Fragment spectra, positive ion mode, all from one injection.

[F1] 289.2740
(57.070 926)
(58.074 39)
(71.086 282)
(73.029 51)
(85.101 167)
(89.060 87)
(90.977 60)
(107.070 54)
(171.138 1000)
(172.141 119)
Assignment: Ion C17H37O3+, likely [M+H]+ of C17H36O3; structure open. Observed at 6.1 min.
Possible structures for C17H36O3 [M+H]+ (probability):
0.24 2-(2-tridecoxyethoxy)ethanol, CCCCCCCCCCCCCOCCOCCO
0.03 2-[2-(11-methyldodecoxy)ethoxy]ethanol, CC(C)CCCCCCCCCCOCCOCCO
0.73 other
Peaks:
107.070 C4H11O3+
85.101 C6H13+
73.029 C3H5O2+
71.086 C5H11+
57.070 C4H9+

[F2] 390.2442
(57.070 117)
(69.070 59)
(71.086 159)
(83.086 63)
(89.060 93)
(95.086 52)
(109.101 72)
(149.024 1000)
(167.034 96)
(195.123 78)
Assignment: Small ions: 109.101 C8H13+, 95.086 C7H11+, 89.060 C4H9O2+, 83.086 C6H11+, 71.086 C5H11+, 69.070 C5H9+, 57.070 C4H9+. No formula scored well. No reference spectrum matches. Observed at 6.0 min.

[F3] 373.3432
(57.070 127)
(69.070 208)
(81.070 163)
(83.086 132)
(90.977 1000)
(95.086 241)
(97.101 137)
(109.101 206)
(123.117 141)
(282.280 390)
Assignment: Tentative composition C21H45N2O3+. Another ion of the same compound would help confirm this. Observed at 6.1 min.
Peaks:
282.280 C18H36NO+ loss of C3H9NO2
109.101 C8H13+
97.101 C7H13+
95.086 C7H11+
83.086 C6H11+
81.070 C6H9+
69.070 C5H9+
57.070 C4H9+

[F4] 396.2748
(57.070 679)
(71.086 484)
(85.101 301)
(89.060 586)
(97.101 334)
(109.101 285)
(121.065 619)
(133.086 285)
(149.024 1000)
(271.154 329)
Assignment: Ion C22H38NO5+, likely [M+NH4]+ of C22H34O5; structure open. Observed at 5.9 min.
Peaks:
271.154 C14H23O5+
149.024 C8H5O3+
121.065 C8H9O+
109.101 C8H13+
97.101 C7H13+
85.101 C6H13+
71.086 C5H11+
57.070 C4H9+

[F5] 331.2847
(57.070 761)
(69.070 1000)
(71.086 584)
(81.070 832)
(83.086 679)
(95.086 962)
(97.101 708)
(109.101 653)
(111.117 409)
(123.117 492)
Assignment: Tentatively methyl 10,18-dihydroxyoctadecanoate, COC(=O)CCCCCCCCC(O)CCCCCCCCO or a related isomer (C19H38O4, [M+H]+). Likely class: Fatty Acyls. Observed at 5.9 min.
Possible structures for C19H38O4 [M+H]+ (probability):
0.18 methyl 9,18-dihydroxyoctadecanoate, COC(=O)CCCCCCCC(O)CCCCCCCCCO
0.16 methyl 10,18-dihydroxyoctadecanoate, COC(=O)CCCCCCCCC(O)CCCCCCCCO
0.04 methyl 9,10-dihydroxyoctadecanoate, CCCCCCCCC(O)C(O)CCCCCCCC(=O)OC
0.62 other
Peaks:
111.117 C8H15+
109.101 C8H13+
97.101 C7H13+
95.086 C7H11+
83.086 C6H11+
81.070 C6H9+
71.086 C5H11+
69.070 C5H9+
57.070 C4H9+

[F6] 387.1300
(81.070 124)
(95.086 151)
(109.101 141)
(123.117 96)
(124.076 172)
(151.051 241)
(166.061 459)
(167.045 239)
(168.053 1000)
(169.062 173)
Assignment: Tentatively COc1ccc(N=NC(C(C)=O)C(=O)Nc2ccccc2OC)c([N+](=O)[O-])c1 or a related isomer (C18H18N4O6, [M+H]+). Observed at 5.9 min.
Possible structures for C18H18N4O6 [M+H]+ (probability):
0.33 COc1ccc(N=NC(C(C)=O)C(=O)Nc2ccccc2OC)c([N+](=O)[O-])c1
0.23 COc1cc([N+](=O)[O-])ccc1N=NC(C(C)=O)C(=O)Nc1ccccc1OC
0.44 other
Peaks:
169.062 C7H9N2O3+
168.053 C7H8N2O3+•
167.045 C7H7N2O3+
166.061 C7H8N3O2+
151.051 C7H7N2O2+
124.076 C7H10NO+
109.101 C8H13+
95.086 C7H11+
81.070 C6H9+

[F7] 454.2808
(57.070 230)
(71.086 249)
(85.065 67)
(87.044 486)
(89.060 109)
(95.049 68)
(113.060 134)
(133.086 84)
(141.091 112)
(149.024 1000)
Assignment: Candidate ion formulas, none certain: C24H40NO7+ 0.88. Under C24H40NO7+: assigned ions: 149.024 C8H5O3+, 141.091 C8H13O2+, 113.060 C6H9O2+, 95.049 C6H7O+, 87.044 C4H7O2+, 85.065 C5H9O+, 71.086 C5H11+, 57.070 C4H9+. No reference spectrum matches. Observed at 6.0 min.

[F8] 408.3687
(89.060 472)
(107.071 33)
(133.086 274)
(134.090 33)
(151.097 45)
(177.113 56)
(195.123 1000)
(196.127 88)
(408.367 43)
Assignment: Tentatively 2-[2-[2-(2-tetradecoxyethoxy)ethoxy]ethoxy]ethanol, CCCCCCCCCCCCCCOCCOCCOCCOCCO or a related isomer (C22H46O5, [M+NH4]+). Likely class: Organooxygen compounds. Observed at 6.0 min.
Possible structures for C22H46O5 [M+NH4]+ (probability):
0.62 2-[2-[2-(2-tetradecoxyethoxy)ethoxy]ethoxy]ethanol, CCCCCCCCCCCCCCOCCOCCOCCOCCO
0.38 other
Peaks:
408.367 C22H50NO5+ (precursor)
195.123 C8H19O5+
151.097 C6H15O4+

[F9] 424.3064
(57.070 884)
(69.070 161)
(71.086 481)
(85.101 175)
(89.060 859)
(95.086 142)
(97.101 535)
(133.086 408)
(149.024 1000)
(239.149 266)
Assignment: Small ions: 133.086 C6H13O3+, 97.101 C7H13+, 95.086 C7H11+, 89.060 C4H9O2+, 85.101 C6H13+, 71.086 C5H11+, 69.070 C5H9+, 57.070 C4H9+. Commonly read as 133.086 (polyethylene glycol unit), 89.060 (polyethylene glycol unit), though other structures fit. No formula scored well. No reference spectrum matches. Observed at 5.9 min.

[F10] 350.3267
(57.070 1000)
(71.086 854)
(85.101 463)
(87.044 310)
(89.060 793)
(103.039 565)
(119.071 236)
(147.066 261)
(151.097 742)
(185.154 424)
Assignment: Ion C19H44NO4+, likely [M+NH4]+ of C19H40O4; structure open. A better scan would help confirm this. Observed at 6.0 min.
Possible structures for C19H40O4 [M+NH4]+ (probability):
0.41 2-[2-(2-tridecoxyethoxy)ethoxy]ethanol, CCCCCCCCCCCCCOCCOCCOCCO
0.05 2-[2-[2-(11-methyldodecoxy)ethoxy]ethoxy]ethanol, CC(C)CCCCCCCCCCOCCOCCOCCO
0.54 other
Peaks:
185.154 C11H21O2+
151.097 C6H15O4+
119.071 C5H11O3+
103.039 C4H7O3+
87.044 C4H7O2+
85.101 C6H13+
71.086 C5H11+
57.070 C4H9+

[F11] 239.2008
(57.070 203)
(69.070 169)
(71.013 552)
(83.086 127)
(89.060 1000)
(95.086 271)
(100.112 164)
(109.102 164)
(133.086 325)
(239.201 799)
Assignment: Ion C15H27O2+, likely [M+H]+ of C15H26O2; structure open. Observed at 6.0 min.
Possible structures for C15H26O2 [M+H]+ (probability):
0.14 dodecyl prop-2-ynoate, C#CC(=O)OCCCCCCCCCCCC
0.86 other
Peaks:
239.201 C15H27O2+ (precursor)
109.102 C8H13+
95.086 C7H11+
83.086 C6H11+
71.013 C3H3O2+
69.070 C5H9+
57.070 C4H9+

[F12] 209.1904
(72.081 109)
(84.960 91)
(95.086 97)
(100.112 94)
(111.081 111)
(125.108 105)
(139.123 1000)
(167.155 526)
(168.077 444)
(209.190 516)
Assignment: Tentative composition C14H25O+. This spectrum alone may not be enough to confirm it. Some main peaks are unassigned, so the spectrum may be mixed. Observed at 5.9 min.

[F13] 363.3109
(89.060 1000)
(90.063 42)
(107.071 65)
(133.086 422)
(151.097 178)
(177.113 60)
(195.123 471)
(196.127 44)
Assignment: Tentatively 3,6,9,12-Tetraoxatetracosan-1-ol, CCCCCCCCCCCCOCCOCCOCCOCCO or a related isomer (C20H42O5, [M+H]+). Likely class: Organooxygen compounds. Observed at 6.0 min.
Possible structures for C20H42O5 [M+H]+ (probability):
0.50 3,6,9,12-Tetraoxatetracosan-1-ol, CCCCCCCCCCCCOCCOCCOCCOCCO
0.08 2-[2-[2-(2-dodecan-2-yloxyethoxy)ethoxy]ethoxy]ethanol, CCCCCCCCCCC(C)OCCOCCOCCOCCO
0.42 other
Peaks:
195.123 C8H19O5+
151.097 C6H15O4+
107.071 C4H11O3+

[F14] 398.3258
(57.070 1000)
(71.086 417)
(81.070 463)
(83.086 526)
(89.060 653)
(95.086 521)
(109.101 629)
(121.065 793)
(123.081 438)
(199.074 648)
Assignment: Small ions: 123.081 C8H11O+, 121.065 C8H9O+, 109.101 C8H13+, 95.086 C7H11+, 89.060 C4H9O2+, 83.086 C6H11+, 81.070 C6H9+, 71.086 C5H11+, 57.070 C4H9+. Commonly read as 89.060 (polyethylene glycol unit), though other structures fit. No formula scored well. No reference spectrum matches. Observed at 5.9 min.

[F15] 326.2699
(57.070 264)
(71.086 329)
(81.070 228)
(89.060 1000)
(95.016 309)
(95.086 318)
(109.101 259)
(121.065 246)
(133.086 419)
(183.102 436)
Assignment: Ion C19H36NO3+, likely [M+NH4]+ of C19H32O3; structure open. Observed at 5.9 min.
Peaks:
183.102 C10H15O3+
121.065 C8H9O+
109.101 C8H13+
95.086 C7H11+
81.070 C6H9+
71.086 C5H11+
57.070 C4H9+

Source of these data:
Instrument: Q Exactive
Study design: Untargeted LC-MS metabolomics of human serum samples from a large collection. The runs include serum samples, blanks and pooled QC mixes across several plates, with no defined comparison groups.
Run type: blank
Data set: U19 T1000 Serum Untargeted Metabolomics
Tags: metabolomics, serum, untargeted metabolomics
